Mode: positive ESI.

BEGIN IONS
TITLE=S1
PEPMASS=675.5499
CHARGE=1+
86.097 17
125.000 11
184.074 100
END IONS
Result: Tentative composition C37H76N2O6P+. A better scan would help confirm this. RT = 10.6 min

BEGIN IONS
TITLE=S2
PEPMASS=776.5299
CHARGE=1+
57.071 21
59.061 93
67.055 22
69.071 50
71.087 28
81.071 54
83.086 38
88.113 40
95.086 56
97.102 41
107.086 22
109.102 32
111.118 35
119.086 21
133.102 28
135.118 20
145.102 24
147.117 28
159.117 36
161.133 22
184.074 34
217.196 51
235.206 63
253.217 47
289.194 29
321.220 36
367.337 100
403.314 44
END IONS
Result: Low-mass fragments fit 97.102 C7H13+, 95.086 C7H11+, 81.071 C6H9+, 69.071 C5H9+, 59.061 C2H7N2+. RT = 15.0 min

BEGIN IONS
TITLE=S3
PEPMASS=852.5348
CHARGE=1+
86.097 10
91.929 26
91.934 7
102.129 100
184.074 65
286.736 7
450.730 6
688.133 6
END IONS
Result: Low-mass fragments fit 102.129 C6H16N+, 86.097 C5H12N+. RT = 5.8 min

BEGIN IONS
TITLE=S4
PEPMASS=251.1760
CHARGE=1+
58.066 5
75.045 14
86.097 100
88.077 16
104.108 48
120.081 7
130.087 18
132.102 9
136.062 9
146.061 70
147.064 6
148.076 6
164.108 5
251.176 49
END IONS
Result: Peaks explained: 130.087 C6H12NO2+, 104.108 C5H14NO+, 86.097 C5H12N+. C14H23N2O2+; most likely C14H22N2O2 as [M+H]+. No structure assigned. RT = 1.8 min.
Structure candidates for C14H22N2O2 [M+H]+, most likely first: 0.31 Lidocaine-N-Oxide, CC[N+]([O-])(CC)CC(=O)Nc1c(C)cccc1C; 0.69 something else

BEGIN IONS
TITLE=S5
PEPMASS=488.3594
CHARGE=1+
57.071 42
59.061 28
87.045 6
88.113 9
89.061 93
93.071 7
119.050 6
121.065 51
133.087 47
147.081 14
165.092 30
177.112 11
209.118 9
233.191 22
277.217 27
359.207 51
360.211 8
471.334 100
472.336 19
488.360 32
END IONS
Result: Peaks explained: 471.334 C26H47O7+, 121.065 C8H9O+. [M+NH4]+ of C26H46O7, probably CC(C)(C)CC(C)(C)c1ccc(OCCOCCOCCOCCOCCOCCO)cc1. Likely class: Benzene and substituted derivatives. RT = 2.9 min.
Structure candidates for C26H46O7 [M+NH4]+, most likely first: 0.77 CC(C)(C)CC(C)(C)c1ccc(OCCOCCOCCOCCOCCOCCO)cc1; 0.23 something else

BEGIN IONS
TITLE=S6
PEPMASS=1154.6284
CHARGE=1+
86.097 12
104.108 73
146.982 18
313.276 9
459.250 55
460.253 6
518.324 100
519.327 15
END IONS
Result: Low-mass fragments fit 104.108 C5H14NO+, 86.097 C5H12N+. Possible markers: 104.108 (choline). RT = 4.2 min

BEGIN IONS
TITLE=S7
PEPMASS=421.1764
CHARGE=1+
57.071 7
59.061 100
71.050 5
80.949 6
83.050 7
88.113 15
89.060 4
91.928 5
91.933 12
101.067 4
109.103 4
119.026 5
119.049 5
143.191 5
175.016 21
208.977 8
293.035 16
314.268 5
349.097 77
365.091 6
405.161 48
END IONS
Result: Candidate ion formulas, none certain: C24H25N2O5+ (score 0.39, explains 72%). Low-mass fragments fit 88.113 C5H14N+, 59.061 C2H7N2+, 57.071 C4H9+. RT = 2.5 min

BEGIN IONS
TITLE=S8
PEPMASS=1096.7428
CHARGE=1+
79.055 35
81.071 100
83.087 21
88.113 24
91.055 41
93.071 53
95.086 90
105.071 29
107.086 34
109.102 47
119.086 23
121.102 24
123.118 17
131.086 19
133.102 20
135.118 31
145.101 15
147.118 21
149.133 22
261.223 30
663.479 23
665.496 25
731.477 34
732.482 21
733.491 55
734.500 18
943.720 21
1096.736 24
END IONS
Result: Low-mass fragments fit 109.102 C8H13+, 95.086 C7H11+, 93.071 C7H9+, 91.055 C7H7+, 81.071 C6H9+. Possible markers: 91.055 (benzyl or tropylium). RT = 14.1 min

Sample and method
Sample origin: Homo sapiens
Acquired on: Q-Exactive
Preparation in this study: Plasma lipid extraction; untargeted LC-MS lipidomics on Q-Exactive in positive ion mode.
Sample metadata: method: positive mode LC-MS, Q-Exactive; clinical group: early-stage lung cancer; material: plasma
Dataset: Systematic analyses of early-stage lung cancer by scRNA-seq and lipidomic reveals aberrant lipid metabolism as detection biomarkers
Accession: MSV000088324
